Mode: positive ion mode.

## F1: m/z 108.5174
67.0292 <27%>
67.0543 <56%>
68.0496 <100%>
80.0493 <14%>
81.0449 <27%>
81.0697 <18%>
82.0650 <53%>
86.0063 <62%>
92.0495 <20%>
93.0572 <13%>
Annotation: Not annotated. It comes off at 15.9 min.

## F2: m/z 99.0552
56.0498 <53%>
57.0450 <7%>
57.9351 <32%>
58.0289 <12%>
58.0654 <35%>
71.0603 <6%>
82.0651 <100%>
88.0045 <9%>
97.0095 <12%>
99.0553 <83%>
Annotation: Likely formula C4H6N2O ([M+H]+, ion C4H7N2O+). It comes off at 16.0 min.

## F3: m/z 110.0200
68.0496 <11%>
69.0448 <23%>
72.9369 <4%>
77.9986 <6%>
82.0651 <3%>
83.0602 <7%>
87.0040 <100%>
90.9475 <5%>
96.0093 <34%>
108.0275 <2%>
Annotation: Likely magnesium adduct ion: MgC2H4N3O+. A better scan would help confirm this. It comes off at 16.3 min.

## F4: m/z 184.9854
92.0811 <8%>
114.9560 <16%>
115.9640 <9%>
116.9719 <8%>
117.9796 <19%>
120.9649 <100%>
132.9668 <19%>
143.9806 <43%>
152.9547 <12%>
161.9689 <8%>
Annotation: Reads as inorganic or metal-containing ion. It comes off at 16.2 min.

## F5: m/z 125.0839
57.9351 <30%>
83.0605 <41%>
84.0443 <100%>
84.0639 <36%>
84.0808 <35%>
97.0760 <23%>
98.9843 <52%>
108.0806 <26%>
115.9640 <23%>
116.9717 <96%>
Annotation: Low-mass fragments fit 108.0806 C7H10N+, 97.0760 C5H9N2+, 84.0808 C5H10N+, 84.0443 C4H6NO+, 83.0605 C4H7N2+. It comes off at 16.1 min.

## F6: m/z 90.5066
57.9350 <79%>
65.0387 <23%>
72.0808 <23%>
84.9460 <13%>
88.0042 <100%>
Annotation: No annotation. It comes off at 15.9 min.

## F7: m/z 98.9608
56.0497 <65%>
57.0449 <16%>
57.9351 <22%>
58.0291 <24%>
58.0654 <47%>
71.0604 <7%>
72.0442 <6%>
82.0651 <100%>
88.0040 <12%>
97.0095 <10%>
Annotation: No annotation. It comes off at 15.7 min.

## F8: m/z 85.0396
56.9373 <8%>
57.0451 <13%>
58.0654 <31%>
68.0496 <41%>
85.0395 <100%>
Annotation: Best ion formula, uncertain: C3H5N2O+. A better scan would help confirm this. It comes off at 16.1 min.

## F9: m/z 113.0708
54.0342 <3%> = C3H4N+ (C2H5NO lost)
69.0448 <46%> = C3H5N2+ (C2H4O lost)
70.0652 <10%> = C4H8N+ (HNCO lost)
71.0605 <3%> = C3H7N2+ (C2H2O lost)
89.0019 <4%>
90.0007 <17%>
96.0805 <9%>
98.0073 <5%>
99.0060 <23%>
113.0709 <100%> = C5H9N2O+ (precursor)
Annotation: Likely formula C5H8N2O ([M+H]+, ion C5H9N2O+). It comes off at 15.6 min.
Structure candidates for C5H8N2O [M+H]+, most likely first: OCCn1ccnc1 45%; other 55%

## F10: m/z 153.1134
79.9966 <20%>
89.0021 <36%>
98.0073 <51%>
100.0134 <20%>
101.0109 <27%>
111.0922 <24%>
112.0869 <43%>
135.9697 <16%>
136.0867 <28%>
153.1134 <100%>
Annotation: Best ion formula, uncertain: C7H13N4+. It comes off at 15.9 min.

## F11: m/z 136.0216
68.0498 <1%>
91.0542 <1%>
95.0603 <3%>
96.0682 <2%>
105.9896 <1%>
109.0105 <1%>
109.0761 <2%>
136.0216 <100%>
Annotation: Best ion formula, uncertain: C7H6NS+. It comes off at 15.7 min.

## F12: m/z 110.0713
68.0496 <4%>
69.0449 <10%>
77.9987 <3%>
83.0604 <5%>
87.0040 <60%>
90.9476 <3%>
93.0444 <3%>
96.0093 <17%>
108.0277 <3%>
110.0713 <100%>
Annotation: Likely formula C5H7N3 ([M+H]+, ion C5H8N3+). It comes off at 16.1 min.

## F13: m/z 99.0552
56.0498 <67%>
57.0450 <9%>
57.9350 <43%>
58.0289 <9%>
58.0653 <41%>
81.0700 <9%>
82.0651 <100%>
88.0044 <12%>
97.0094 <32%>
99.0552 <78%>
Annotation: Likely formula C4H6N2O ([M+H]+, ion C4H7N2O+). It comes off at 15.6 min.

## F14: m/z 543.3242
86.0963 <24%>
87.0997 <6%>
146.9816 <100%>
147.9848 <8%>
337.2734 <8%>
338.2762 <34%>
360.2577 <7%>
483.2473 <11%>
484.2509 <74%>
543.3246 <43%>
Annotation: Likely the lipid LPC 18:2 (C26H50NO7P, [M+Na]+). The selected precursor is its M+1 isotope peak. It comes off at 15.7 min.

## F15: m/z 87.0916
52.7900 <5%>
70.0653 <40%> = C4H8N+ (NH3 lost)
82.9995 <7%>
87.0917 <100%> = C4H11N2+ (precursor)
Annotation: Likely formula C4H10N2 ([M+H]+, ion C4H11N2+). A better scan would help confirm this. It comes off at 16.3 min.
Structure candidates for C4H10N2 [M+H]+, most likely first: 3-iminobutan-2-amine, CC(=N)C(C)N 24%; 2-methylcyclopropane-1,1-diamine, CC1CC1(N)N 5%; but-3-ene-2,2-diamine, C=CC(C)(N)N 4%; other 67%

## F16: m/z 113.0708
69.0448 <47%> = C3H5N2+ (C2H4O lost)
70.0652 <7%> = C4H8N+ (HNCO lost)
71.0604 <2%> = C3H7N2+ (C2H2O lost)
72.0808 <3%>
89.0019 <3%>
90.0008 <14%>
96.0808 <7%>
98.0070 <2%>
99.0060 <17%>
113.0709 <100%> = C5H9N2O+ (precursor)
Annotation: Likely formula C5H8N2O ([M+H]+, ion C5H9N2O+). It comes off at 16.0 min.
Structure candidates for C5H8N2O [M+H]+, most likely first: OCCn1ccnc1 45%; other 55%

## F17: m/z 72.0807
53.7132 <2%>
55.0184 <2%>
55.0545 <25%> = C4H7+ (NH3 lost)
56.0497 <2%> = C3H6N+ (CH4 lost)
57.0576 <11%>
62.3633 <1%>
72.0808 <100%> = C4H10N+ (precursor)
Annotation: Likely formula C4H9N ([M+H]+, ion C4H10N+). It comes off at 15.8 min.

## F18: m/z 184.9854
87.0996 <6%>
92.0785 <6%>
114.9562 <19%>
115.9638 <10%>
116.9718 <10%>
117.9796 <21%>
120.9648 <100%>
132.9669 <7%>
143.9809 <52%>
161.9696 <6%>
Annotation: Reads as inorganic or metal-containing ion. A better scan would help confirm this. It comes off at 15.7 min.

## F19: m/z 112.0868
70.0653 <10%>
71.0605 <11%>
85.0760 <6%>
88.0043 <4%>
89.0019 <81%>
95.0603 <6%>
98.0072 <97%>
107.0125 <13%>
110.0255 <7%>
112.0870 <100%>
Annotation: Likely formula C5H9N3 ([M+H]+, ion C5H10N3+). Some main peaks are unassigned, so the spectrum may be mixed. It comes off at 16.2 min.

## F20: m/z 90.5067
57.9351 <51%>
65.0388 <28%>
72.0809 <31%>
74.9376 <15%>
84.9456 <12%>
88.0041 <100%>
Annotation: Not annotated. It comes off at 16.3 min.

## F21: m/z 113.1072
69.0448 <100%> = C3H5N2+ (C3H8 lost)
70.0651 <15%> = C4H8N+ (C2H5N lost)
71.0603 <10%> = C3H7N2+ (C3H6 lost)
89.0019 <6%>
90.0006 <31%>
96.0807 <13%> = C6H10N+ (NH3 lost)
98.0073 <5%>
99.0060 <43%>
108.0112 <5%>
113.1072 <21%> = C6H13N2+ (precursor)
Annotation: Likely formula C6H12N2 ([M+H]+, ion C6H13N2+). It comes off at 16.0 min.

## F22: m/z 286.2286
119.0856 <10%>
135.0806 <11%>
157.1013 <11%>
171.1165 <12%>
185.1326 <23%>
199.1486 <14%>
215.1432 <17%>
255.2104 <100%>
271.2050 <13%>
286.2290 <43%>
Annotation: Low-mass fragments fit 171.1165 C13H15+, 157.1013 C12H13+, 119.0856 C9H11+. It comes off at 16.0 min.

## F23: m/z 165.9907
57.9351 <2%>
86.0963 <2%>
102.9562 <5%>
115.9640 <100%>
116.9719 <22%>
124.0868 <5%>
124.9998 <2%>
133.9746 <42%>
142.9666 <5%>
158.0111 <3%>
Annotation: Reads as inorganic or metal-containing ion. It comes off at 16.3 min.

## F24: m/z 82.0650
54.0342 <15%> = C3H4N+ (C2H4 lost)
55.0375 <21%>
67.0418 <16%>
67.0914 <4%>
82.0651 <100%> = C5H8N+ (precursor)
Annotation: Likely formula C5H7N ([M+H]+, ion C5H8N+). It comes off at 16.3 min.

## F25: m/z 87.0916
60.0123 <5%>
70.0652 <25%> = C4H8N+ (NH3 lost)
82.7157 <6%>
87.0917 <100%> = C4H11N2+ (precursor)
Annotation: Likely formula C4H10N2 ([M+H]+, ion C4H11N2+). It comes off at 16.0 min.

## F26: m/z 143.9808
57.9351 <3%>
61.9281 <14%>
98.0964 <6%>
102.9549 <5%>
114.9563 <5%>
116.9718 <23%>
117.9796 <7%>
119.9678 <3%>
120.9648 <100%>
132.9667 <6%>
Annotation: Reads as inorganic or metal-containing ion. It comes off at 16.3 min.

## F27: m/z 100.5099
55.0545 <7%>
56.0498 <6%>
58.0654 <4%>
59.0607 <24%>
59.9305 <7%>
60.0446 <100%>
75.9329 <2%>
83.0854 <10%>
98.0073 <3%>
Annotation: Unassigned. It comes off at 16.3 min.

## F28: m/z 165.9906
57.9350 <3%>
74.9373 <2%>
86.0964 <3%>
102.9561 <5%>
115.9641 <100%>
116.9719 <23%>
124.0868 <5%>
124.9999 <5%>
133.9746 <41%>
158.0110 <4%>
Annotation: Reads as inorganic or metal-containing ion. It comes off at 15.9 min.

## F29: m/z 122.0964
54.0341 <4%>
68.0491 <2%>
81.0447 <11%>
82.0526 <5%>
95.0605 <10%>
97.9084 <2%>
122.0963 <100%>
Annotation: Likely formula C8H11N ([M+H]+, ion C8H12N+). It comes off at 15.7 min.

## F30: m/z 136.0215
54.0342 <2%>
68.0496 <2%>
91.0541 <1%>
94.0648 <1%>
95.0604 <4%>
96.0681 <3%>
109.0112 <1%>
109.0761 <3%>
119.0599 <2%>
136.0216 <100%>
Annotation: Best ion formula, uncertain: C7H6NS+. This spectrum alone may not be enough to confirm it. It comes off at 16.4 min.

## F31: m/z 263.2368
67.0544 <12%> = C5H7+
81.0699 <24%> = C6H9+
95.0855 <26%> = C7H11+
109.1012 <14%> = C8H13+
133.1012 <12%> = C10H13+
135.1166 <12%> = C10H15+
149.1323 <12%> = C11H17+
161.1326 <12%> = C12H17+
245.2257 <49%> = C18H29+ (H2O lost)
263.2367 <100%> = C18H31O+ (precursor)
Annotation: Ion formula C18H31O+; adduct and structure open. Likely class: Fatty Acyls. It comes off at 15.8 min.

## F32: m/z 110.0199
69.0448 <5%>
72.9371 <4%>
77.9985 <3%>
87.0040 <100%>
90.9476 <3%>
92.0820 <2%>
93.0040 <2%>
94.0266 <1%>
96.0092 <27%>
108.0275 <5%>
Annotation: Likely magnesium adduct ion: MgC2H4N3O+. It comes off at 15.6 min.

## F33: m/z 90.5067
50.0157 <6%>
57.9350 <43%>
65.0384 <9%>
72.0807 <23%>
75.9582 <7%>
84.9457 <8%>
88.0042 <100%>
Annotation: Not annotated. It comes off at 15.6 min.

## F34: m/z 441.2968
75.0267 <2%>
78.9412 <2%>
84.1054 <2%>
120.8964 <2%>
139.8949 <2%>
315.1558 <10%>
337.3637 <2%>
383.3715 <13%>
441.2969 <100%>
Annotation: Best ion formula, uncertain: C26H42NaO4+. It comes off at 15.8 min.

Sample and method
Organism: Homo sapiens
Material: plasma (reference material SRM 1950)
Method: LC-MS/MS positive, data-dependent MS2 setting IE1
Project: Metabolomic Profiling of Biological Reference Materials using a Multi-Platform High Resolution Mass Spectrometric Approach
Tags: Metabolomics, Biofluid
Repository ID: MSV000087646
